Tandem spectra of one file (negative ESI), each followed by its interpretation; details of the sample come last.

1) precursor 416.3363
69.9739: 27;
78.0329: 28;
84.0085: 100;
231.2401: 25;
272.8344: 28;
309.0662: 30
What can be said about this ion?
Tentative formulas, best first: C23H46NO5-, score 0.59. The first would be C23H47NO5 as [M-H]-. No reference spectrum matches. The spectrum may be mixed. Observed at 2.2 min. Energy setting: 35.

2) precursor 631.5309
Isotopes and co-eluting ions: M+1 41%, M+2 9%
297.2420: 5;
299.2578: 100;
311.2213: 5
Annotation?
Tentative formulas, best first: C40H71O5-, score 0.80. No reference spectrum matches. Observed at 2.2 min. Energy setting: 35.

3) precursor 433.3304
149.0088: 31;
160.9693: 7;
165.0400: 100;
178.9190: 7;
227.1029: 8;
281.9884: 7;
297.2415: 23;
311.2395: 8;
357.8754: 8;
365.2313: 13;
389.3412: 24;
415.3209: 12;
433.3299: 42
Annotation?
Ion formula probably C27H45O4-. A better scan would help confirm this. Some main peaks are unassigned, so the spectrum may be mixed. The spectrum may be mixed. Observed at 2.2 min. Energy setting: 35.

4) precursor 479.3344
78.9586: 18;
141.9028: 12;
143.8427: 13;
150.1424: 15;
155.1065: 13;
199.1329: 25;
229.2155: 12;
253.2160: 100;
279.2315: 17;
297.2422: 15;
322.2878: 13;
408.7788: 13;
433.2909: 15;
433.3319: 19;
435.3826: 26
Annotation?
Ion formula probably C28H47O6-. A better scan would help confirm this. The spectrum may be mixed. Observed at 2.2 min. Energy setting: 35.

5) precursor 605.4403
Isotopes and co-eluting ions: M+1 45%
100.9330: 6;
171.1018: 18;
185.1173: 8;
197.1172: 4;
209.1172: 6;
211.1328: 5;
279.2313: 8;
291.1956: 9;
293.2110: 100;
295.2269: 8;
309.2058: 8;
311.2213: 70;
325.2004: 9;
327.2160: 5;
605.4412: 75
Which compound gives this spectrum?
Ion formula probably C36H61O7-. Observed at 2.3 min. Energy setting: 35.

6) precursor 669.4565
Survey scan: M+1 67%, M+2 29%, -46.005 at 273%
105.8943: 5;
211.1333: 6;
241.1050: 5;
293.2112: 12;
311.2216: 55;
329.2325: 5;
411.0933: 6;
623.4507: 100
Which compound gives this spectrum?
Mass differences fit CH2O2 to 623.4507. Ion formula probably C37H65O10-. Observed at 2.3 min. Energy setting: 35.

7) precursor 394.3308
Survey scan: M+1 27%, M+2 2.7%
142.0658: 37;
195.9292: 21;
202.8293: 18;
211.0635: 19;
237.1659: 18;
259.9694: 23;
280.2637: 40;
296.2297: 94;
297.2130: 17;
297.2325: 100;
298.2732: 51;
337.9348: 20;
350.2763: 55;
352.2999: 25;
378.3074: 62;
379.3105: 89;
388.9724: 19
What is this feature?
Composition C24H44NO3-; not identified further. A better scan would help confirm this. Observed at 2.3 min. Energy setting: 35.

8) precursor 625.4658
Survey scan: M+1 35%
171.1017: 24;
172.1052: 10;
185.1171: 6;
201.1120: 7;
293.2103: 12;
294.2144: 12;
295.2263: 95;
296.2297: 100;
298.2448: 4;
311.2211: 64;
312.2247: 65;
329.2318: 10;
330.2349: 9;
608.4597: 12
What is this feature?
Likely formula C36H66O8 ([M-H]-, ion C36H65O8-). A better scan would help confirm this. Observed at 2.3 min. Energy setting: 35.

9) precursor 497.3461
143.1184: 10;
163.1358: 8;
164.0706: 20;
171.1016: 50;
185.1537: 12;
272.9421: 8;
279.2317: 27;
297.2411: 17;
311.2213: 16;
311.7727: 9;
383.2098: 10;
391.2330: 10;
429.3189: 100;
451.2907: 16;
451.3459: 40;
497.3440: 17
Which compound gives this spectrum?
Ion formula probably C28H49O7-. Observed at 2.3 min. Energy setting: 35.

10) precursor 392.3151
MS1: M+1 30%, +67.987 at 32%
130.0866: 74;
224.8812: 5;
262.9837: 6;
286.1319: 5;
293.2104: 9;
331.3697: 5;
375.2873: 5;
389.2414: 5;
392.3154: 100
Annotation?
Fragments: 293.2104 C18H29O3-, 130.0866 C6H12NO2-. Tentatively the lipid FA 18:2 amide of leucine (C24H43NO3, [M-H]-). Observed at 2.3 min. Energy setting: 35.

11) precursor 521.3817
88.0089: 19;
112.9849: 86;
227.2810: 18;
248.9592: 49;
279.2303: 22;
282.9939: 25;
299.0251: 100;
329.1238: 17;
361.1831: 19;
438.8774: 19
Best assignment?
Ion formula probably C31H53O6-. Another ion of the same compound would help confirm this. Some main peaks are unassigned, so the spectrum may be mixed. Observed at 2.3 min. Energy setting: 35.

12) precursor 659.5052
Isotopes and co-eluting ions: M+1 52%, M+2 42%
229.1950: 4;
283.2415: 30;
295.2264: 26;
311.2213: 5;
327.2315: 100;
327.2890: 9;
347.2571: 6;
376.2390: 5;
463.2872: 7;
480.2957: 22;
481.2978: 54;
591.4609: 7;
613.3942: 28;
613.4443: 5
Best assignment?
Likely the lipid PE-Cer 34:1;O2 (C36H73N2O6P, [M-H]-). A better scan would help confirm this. Observed at 2.3 min. Energy setting: 35.

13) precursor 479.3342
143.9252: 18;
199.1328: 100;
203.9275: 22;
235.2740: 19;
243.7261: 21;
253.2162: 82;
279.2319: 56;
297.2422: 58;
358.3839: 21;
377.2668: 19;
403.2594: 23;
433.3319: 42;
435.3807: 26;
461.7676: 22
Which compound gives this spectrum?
Ion formula probably C28H47O6-. A better scan would help confirm this. The spectrum may be mixed. Observed at 2.3 min. Energy setting: 35.

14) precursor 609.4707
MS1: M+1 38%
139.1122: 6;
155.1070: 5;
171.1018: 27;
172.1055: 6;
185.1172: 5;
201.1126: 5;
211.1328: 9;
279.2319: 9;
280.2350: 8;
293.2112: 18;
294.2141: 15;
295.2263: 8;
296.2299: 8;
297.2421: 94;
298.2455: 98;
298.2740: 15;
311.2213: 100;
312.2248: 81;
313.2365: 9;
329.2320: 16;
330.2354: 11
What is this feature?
Fragments: 311.2213 C18H31O4-, 297.2421 C18H33O3-, 171.1018 C9H15O3-. Ion formula probably C36H65O7-. Observed at 2.3 min. Energy setting: 35.

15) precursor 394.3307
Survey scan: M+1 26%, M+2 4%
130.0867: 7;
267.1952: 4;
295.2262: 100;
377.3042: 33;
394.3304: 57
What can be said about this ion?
Mass differences fit NH3 to 377.3042. Composition C24H44NO3-; not identified further. A better scan would help confirm this. Observed at 2.3 min. Energy setting: 35.

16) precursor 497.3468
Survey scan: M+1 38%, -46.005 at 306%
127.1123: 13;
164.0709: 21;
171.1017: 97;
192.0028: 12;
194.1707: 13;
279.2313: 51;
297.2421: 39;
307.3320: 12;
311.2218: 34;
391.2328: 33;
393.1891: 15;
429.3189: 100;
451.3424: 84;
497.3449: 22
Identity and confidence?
Mass differences fit CH2O2 to 451.3424. Ion formula probably C28H49O7-. Observed at 2.3 min. Energy setting: 35.

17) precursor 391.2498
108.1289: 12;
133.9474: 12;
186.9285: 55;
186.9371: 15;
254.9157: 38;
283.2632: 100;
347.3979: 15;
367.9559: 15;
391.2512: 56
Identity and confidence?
Ion formula probably C20H39O5S-. A better scan would help confirm this. Some main peaks are unassigned, so the spectrum may be mixed. Observed at 2.3 min. Energy setting: 35.

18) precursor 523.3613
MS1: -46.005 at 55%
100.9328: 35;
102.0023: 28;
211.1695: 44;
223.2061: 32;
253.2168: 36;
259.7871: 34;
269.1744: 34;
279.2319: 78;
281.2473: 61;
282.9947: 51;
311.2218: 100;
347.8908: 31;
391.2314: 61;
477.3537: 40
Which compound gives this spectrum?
Mass differences fit CH2O2 to 477.3537. Composition C30H51O7-; not identified further. A better scan would help confirm this. Observed at 2.4 min. Energy setting: 35.

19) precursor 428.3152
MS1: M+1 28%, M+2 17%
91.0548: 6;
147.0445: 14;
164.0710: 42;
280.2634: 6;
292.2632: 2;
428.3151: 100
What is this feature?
Peaks explained: 164.0710 C9H10NO2-, 147.0445 C9H7O2-. Tentatively the lipid FA 18:1 amide of phenylalanine (C27H43NO3, [M-H]-). Observed at 2.4 min. Energy setting: 35.

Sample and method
Sample origin: Homo sapiens
MS platform: Obitrap ID-X Tribrid
Time: 872 days post-mortem
Method: HILIC, negative ESI, metabolomics
Material: tibial bone
Decomposition stage: Skeletonised
Clinical group: deceased body donor
Title: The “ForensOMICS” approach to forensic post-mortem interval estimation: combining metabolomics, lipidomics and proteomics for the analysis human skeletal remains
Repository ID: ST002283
